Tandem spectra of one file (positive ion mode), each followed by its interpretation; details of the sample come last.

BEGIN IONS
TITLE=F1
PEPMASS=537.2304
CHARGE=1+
83.0103 1
96.0182 4
97.0259 2 C3H6NaO2+
125.0210 1
139.0372 1
155.0815 5
157.0473 7 C5H10NaO4+
171.0262 1
184.0342 7
185.0422 32 C6H10NaO5+
186.0475 1
201.0370 14 C6H10NaO6+
259.0787 4 C9H16NaO7+
275.0737 4 C9H16NaO8+
301.0886 4 C11H18NaO8+
371.1315 1
372.1386 2
373.1469 7 C15H26NaO9+
375.1784 6 C19H28NaO6+
401.1397 1 C16H26NaO10+
519.2170 4
537.2301 100 C25H38NaO11+ (precursor)
END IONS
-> Best ion formula, uncertain: C25H38NaO11+. RT 2.5 min.

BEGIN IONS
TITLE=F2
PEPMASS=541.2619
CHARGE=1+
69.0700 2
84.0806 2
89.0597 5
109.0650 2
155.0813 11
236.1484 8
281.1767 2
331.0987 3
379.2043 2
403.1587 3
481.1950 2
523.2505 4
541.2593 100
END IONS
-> Precursor loses H2O to 523.2505. Fragments with one fitting formula: 109.0650 C7H9O+, 89.0597 C4H9O2+, 84.0806 C5H10N+, 69.0700 C5H9+. Commonly read as 89.0597 (polyethylene glycol unit), 84.0806 (lysine or pipecolate immonium), though other structures fit. Formula: undetermined. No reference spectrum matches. RT 2.6 min.

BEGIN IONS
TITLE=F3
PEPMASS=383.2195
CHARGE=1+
55.0546 10 C4H7+
67.0546 10 C5H7+
79.0546 9 C6H7+
81.0700 39 C6H9+
83.0855 17 C6H11+
93.0699 18 C7H9+
95.0854 15 C7H11+
97.0654 15 C6H9O+
97.1013 10 C7H13+
105.0699 10 C8H9+
107.0854 9 C8H11+
109.0650 25 C7H9O+
109.1014 17 C8H13+
125.0965 9 C8H13O+
131.0857 18 C10H11+
155.0816 75
161.0965 9 C11H13O+
273.1855 24 C18H25O2+
291.1955 18 C18H27O3+
301.1250 19
303.1461 26
383.2173 100 C22H32NaO4+ (precursor)
END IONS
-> Ion C22H32NaO4+, likely [M+Na]+ of C22H32O4; structure open. RT 2.6 min.

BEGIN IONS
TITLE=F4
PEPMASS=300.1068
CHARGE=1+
72.0811 63 C4H10N+
79.0542 6 C6H7+
81.0703 8 C6H9+
84.0811 16 C5H10N+
85.0287 6 C4H5O2+
87.0445 5 C4H7O2+
89.0599 66 C4H9O2+
107.0859 5 C8H11+
118.0863 7 C5H12NO2+
121.1008 5 C9H13+
133.0860 47 C6H13O3+
136.0616 17
152.0709 28 C8H10NO2+
156.1387 6
177.1129 9
184.0969 100 C9H14NO3+
203.1068 5
212.0921 17 C10H14NO4+
221.1176 9
239.1284 8
240.0872 50 C11H14NO5+
283.1758 39
END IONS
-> Best ion formula, uncertain: C13H18NO7+. RT 2.5 min.

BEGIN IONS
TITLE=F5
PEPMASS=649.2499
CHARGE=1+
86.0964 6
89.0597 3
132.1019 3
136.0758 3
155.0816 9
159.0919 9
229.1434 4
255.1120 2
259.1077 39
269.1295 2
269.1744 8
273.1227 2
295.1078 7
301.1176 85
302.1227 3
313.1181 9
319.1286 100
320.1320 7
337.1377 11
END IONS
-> Fragments with one fitting formula: 159.0919 C10H11N2+, 155.0816 C7H11N2O2+, 86.0964 C5H12N+. Formula: undetermined. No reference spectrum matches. RT 2.5 min.

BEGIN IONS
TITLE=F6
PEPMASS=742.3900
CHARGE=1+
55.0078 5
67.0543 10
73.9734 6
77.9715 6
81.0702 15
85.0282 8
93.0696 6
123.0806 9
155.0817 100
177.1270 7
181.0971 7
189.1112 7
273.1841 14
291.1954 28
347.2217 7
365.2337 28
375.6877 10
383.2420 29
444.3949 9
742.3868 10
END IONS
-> Fragments with one fitting formula: 155.0817 C7H11N2O2+, 123.0806 C8H11O+, 93.0696 C7H9+, 85.0282 C4H5O2+, 81.0702 C6H9+, 67.0543 C5H7+. Formula: undetermined. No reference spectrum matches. RT 2.6 min.

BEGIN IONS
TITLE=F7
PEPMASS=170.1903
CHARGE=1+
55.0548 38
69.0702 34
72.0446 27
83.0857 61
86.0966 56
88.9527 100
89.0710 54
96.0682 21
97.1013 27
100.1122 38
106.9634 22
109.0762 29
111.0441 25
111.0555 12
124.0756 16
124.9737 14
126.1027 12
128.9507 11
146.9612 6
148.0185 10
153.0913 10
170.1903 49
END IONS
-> Best ion formula, uncertain: C11H24N+. May be an in-source fragment. Some main peaks are unassigned, so the spectrum may be mixed. RT 2.6 min.

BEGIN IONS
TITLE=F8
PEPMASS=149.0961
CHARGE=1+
55.0184 4
67.9351 3
79.0544 21 C6H7+
87.0443 11
91.0543 13 C7H7+
93.0700 40 C7H9+
95.0315 3
95.0488 3
99.0033 14
105.0335 4
105.0700 9 C8H9+
107.0854 13 C8H11+
121.0287 3
121.0648 100 C8H9O+
121.1012 15 C9H13+
122.0192 52
125.9612 4
126.9718 4
131.0858 10 C10H11+
132.0038 11
132.0659 5
149.0962 60 C10H13O+ (precursor)
END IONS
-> The ion is C10H13O+. A better scan would help confirm this. RT 2.4 min.

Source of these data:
Source given for the study: environmental samples
Mass spectrometer: Q Exactive
Preparation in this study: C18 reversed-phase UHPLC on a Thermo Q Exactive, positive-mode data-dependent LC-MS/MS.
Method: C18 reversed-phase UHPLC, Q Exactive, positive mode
Study: EMP 500 Metabolomics
MassIVE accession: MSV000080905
